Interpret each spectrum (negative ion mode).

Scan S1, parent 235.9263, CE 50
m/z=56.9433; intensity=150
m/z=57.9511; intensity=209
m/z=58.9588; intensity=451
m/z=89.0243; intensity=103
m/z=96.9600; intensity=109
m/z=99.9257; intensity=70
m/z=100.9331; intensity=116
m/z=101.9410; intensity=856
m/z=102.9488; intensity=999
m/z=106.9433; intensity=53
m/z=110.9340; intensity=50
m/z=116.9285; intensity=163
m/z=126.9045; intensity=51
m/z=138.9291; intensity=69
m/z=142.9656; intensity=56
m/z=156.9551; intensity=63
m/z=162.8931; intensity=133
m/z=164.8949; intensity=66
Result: Likely inorganic or metal-containing ion.

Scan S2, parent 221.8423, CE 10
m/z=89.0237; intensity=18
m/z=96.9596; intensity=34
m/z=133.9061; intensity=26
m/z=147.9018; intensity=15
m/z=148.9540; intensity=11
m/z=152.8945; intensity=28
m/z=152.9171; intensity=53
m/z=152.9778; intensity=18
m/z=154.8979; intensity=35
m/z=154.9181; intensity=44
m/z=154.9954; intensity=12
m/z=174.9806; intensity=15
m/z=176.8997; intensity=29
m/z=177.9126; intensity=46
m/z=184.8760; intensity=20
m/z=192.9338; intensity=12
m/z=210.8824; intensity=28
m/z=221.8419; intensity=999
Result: Likely inorganic or metal-containing ion.

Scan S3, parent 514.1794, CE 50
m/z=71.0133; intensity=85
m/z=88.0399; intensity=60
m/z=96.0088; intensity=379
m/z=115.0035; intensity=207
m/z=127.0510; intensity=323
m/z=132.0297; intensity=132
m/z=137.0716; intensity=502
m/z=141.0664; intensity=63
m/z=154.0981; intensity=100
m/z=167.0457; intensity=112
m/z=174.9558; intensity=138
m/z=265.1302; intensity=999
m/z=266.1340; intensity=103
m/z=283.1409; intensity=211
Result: Small ions: 154.0981 C7H12N3O-, 141.0664 C6H9N2O2-, 137.0716 C7H9N2O-, 127.0510 C5H7N2O2-, 115.0035 C4H3O4-, 96.0088 C4H2NO2-, 88.0399 C3H6NO2-, 71.0133 C3H3O2-.

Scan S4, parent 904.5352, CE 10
m/z=858.5281; intensity=999; id=C48H77NO10P- (CH2O2 lost)
m/z=859.5311; intensity=306
m/z=904.5339; intensity=356; id=C49H79NO12P- (precursor)
Result: Ion formula probably C49H79NO12P-.

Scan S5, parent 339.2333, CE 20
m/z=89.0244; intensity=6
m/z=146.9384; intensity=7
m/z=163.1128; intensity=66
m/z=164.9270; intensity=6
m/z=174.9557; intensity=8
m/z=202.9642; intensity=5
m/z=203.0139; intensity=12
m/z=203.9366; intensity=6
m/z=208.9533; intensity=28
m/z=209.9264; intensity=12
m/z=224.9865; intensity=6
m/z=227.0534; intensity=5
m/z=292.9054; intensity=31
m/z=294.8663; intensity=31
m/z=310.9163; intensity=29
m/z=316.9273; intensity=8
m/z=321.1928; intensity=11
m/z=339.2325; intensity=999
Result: Ion C23H31O2-, likely [M-H]- of C23H32O2; structure open.

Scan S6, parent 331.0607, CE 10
m/z=57.9753; intensity=965; id=CNS-
m/z=263.0083; intensity=64
m/z=331.0600; intensity=999; id=C12H15N2O7S- (precursor)
Result: Ion formula probably C12H15N2O7S-.
Possible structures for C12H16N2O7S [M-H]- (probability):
- COC(=O)Cc1cn(C2OC(CO)C(O)C2O)c(=S)[nH]c1=O, p=0.37
- other, p=0.63

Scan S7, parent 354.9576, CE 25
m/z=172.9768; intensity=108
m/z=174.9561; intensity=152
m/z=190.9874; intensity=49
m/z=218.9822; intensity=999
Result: Likely inorganic or metal-containing ion.

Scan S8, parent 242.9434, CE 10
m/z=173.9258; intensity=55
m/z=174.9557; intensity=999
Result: Likely inorganic or metal-containing ion.

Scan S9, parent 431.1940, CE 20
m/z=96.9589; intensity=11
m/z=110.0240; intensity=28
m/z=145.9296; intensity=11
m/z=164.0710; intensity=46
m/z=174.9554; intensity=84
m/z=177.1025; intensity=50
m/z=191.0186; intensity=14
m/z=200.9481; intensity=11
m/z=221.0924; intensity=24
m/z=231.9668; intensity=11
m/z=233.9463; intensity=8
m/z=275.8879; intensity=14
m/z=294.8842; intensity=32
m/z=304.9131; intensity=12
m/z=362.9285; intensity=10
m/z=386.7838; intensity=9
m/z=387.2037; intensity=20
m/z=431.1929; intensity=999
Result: Neutral losses: CO2 to 387.2037. Small ions: 110.0240 C5H4NO2-.

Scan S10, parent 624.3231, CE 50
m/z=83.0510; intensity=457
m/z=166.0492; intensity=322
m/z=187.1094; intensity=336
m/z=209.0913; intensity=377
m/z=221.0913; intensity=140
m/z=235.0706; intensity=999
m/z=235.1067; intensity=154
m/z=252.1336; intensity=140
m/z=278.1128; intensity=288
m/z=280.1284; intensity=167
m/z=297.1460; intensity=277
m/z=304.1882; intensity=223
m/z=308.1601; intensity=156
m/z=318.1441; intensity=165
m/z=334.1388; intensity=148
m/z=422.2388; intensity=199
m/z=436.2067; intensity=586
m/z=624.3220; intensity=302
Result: Unknown.

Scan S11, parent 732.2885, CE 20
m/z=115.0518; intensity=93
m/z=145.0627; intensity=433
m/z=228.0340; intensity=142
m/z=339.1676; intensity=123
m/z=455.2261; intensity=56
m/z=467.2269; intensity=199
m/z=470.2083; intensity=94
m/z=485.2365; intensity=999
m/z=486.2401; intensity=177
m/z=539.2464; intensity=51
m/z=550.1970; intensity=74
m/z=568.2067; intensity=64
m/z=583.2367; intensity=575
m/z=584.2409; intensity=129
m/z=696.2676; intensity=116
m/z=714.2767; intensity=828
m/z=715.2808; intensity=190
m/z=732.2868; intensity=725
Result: Neutral losses: H2O to 714.2767, 2 H2O to 696.2676.

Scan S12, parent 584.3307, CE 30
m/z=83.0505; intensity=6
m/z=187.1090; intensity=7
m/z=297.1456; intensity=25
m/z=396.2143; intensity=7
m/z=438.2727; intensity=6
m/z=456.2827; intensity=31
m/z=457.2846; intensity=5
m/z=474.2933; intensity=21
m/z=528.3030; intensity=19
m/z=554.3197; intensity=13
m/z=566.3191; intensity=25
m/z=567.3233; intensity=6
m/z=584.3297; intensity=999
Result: Neutral losses: H2O to 566.3191, CH2O to 554.3197, C6H10O4 to 438.2727. Small ions: 83.0505 C5H7O-.

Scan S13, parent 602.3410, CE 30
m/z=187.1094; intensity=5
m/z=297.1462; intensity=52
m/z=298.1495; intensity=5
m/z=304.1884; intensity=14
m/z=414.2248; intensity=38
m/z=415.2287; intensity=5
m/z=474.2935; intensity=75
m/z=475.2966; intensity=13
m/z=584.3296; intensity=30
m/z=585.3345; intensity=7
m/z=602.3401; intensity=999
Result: Neutral losses: H2O to 584.3296.

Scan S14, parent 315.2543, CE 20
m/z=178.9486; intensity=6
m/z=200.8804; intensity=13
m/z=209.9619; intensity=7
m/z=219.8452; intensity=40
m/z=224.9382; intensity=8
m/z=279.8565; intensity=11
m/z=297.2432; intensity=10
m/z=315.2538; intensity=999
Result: Ion C18H35O4-, likely [M-H]- of C18H36O4; structure open.

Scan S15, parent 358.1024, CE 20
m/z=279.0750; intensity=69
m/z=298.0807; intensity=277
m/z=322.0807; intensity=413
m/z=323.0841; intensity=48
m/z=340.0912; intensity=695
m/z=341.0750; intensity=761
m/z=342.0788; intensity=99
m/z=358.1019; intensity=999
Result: Neutral losses: NH3 to 341.0750, H2O to 340.0912, 2 H2O to 322.0807, C2H4O2 to 298.0807.

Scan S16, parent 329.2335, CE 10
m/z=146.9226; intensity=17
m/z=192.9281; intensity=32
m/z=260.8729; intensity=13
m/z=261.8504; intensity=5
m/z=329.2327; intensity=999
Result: Ion formula probably C18H33O5-. A better scan would help confirm this.

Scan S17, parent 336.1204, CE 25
m/z=164.0714; intensity=88; id=C9H10NO2- (C6H8N2O4 lost)
m/z=257.0929; intensity=175; id=C14H13N2O3- (CH5NO3 lost)
m/z=301.0826; intensity=999; id=C15H13N2O5- (H2O + NH3 lost)
m/z=302.0861; intensity=120
m/z=318.1092; intensity=110; id=C15H16N3O5- (H2O lost)
Result: Ion C15H18N3O6-, likely [M-H]- of C15H19N3O6; structure open. A better scan would help confirm this.
Possible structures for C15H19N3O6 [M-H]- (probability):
- Asp-Gly-Phe, NC(CC(=O)O)C(=O)NCC(=O)NC(Cc1ccccc1)C(=O)O, p=0.13
- Asp-Phe-Gly, NC(CC(=O)O)C(=O)NC(Cc1ccccc1)C(=O)NCC(=O)O, p=0.09
- CC(NC(CCC(N)=O)C(=O)O)C(=O)Nc1ccccc1C(=O)O, p=0.03
- other, p=0.75

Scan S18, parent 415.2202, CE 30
m/z=115.0874; intensity=148; id=C5H11N2O-
m/z=130.0870; intensity=44; id=C6H12NO2-
m/z=183.1136; intensity=48; id=C9H15N2O2-
m/z=237.1242; intensity=56; id=C12H17N2O3- (C6H14N2O4 lost)
m/z=281.1140; intensity=999; id=C13H17N2O5- (C5H14N2O2 lost)
m/z=282.1175; intensity=107
m/z=397.2090; intensity=74; id=C18H29N4O6- (H2O lost)
Result: Ion C18H31N4O7-, likely [M-H]- of C18H32N4O7; structure open.
Possible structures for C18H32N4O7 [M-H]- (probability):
- CCC(C)C(NC(=O)C(C)NC(=O)C(CC(=O)O)NC(=O)C(N)C(C)C)C(=O)O (in silico), p=0.04
- CC(C)CC(NC(=O)C(C)NC(=O)C(CC(=O)O)NC(=O)C(N)C(C)C)C(=O)O (in silico), p=0.04
- CCC(C)C(NC(=O)C(CC(=O)O)NC(=O)C(N)C(C)C)C(=O)NC(C)C(=O)O (in silico), p=0.03
- CC(C)CC(NC(=O)C(CC(=O)O)NC(=O)C(N)C(C)C)C(=O)NC(C)C(=O)O (in silico), p=0.03
- other, p=0.86

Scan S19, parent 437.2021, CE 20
m/z=145.9303; intensity=21
m/z=152.9950; intensity=11
m/z=233.9461; intensity=33
m/z=303.0957; intensity=9; id=C13H16N2NaO5- (C5H14N2O2 lost)
m/z=321.1068; intensity=102; id=C13H18N2NaO6- (C5H12N2O lost)
m/z=419.1907; intensity=210; id=C18H28N4NaO6- (H2O lost)
m/z=420.1938; intensity=21
m/z=437.2012; intensity=999; id=C18H30N4NaO7- (precursor)
Result: Ion formula probably C18H30N4NaO7-. This ion alone may not settle the call.

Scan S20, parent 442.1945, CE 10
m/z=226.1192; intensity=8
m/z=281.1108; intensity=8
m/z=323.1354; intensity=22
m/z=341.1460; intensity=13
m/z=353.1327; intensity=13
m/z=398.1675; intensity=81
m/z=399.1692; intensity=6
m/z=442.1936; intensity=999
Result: No annotation.

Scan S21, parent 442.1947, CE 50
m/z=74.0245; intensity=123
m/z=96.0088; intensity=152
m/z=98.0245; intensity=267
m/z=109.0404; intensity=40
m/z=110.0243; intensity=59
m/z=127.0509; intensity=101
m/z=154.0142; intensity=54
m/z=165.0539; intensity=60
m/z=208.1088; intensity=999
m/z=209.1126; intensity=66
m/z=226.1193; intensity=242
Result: Small ions: 154.0142 C6H4NO4-, 127.0509 C5H7N2O2-, 110.0243 C5H4NO2-, 98.0245 C4H4NO2-, 96.0088 C4H2NO2-, 74.0245 C2H4NO2-. Candidate ion formulas, none certain: C18H28N5O8- 0.24.

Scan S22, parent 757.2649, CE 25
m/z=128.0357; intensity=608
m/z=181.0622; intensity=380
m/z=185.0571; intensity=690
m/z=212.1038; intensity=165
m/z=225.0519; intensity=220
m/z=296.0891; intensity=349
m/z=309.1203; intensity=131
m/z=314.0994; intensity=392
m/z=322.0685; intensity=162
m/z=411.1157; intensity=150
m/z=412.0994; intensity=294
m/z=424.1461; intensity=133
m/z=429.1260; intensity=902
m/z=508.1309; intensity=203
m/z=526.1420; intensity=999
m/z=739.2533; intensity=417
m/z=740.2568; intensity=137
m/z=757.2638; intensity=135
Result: Neutral losses: H2O to 739.2533. Small ions: 128.0357 C5H6NO3-.

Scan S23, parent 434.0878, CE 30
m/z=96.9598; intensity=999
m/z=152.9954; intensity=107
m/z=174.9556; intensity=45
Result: Likely inorganic or metal-containing ion.

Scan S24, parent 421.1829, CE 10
m/z=96.9593; intensity=21
m/z=259.1295; intensity=288; id=C11H19N2O5- (C6H10O5 lost)
m/z=290.0874; intensity=41; id=C11H16NO8- (C6H13NO2 lost)
m/z=331.1506; intensity=148; id=C14H23N2O7- (C3H6O3 lost)
m/z=332.8990; intensity=16
m/z=421.1819; intensity=999; id=C17H29N2O10- (precursor)
Result: Ion C17H29N2O10-, likely [M-H]- of C17H30N2O10; structure open. Likely class: Carboxylic acids and derivatives.
Possible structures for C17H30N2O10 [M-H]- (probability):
- N-Fructosyl isoleucylglutamate, CCC(C)C(NCC1(O)OCC(O)C(O)C1O)C(=O)NC(CCC(=O)O)C(=O)O, p=0.09
- CC(C)CC(NCC(=O)C(O)C(O)C(O)CO)C(=O)NC(CCC(=O)O)C(=O)O (in silico), p=0.06
- CCC(C)C(NCC(=O)C(O)C(O)C(O)CO)C(=O)NC(CCC(=O)O)C(=O)O (in silico), p=0.04
- CCC(C)C(NC1(CO)OCC(O)C(O)C1O)C(=O)NC(CCC(=O)O)C(=O)O, p=0.04
- other, p=0.77

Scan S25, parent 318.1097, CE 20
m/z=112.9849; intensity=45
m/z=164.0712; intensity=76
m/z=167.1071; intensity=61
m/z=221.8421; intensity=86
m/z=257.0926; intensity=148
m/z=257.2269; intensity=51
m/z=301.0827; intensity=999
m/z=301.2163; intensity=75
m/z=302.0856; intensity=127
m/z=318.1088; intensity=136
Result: Neutral losses: NH3 to 301.0827. Candidate ion formulas, none certain: C15H16N3O5- 0.97. If right, neutral C15H17N3O5, [M-H]-. Under C15H16N3O5-: fragments: 301.0827 C15H13N2O5-, 257.0926 C14H13N2O3-, 164.0712 C9H10NO2-.

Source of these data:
Species named by the depositors: Homo sapiens
Project: Recurrent unidentified spectra of human plasma (consensus spectra)
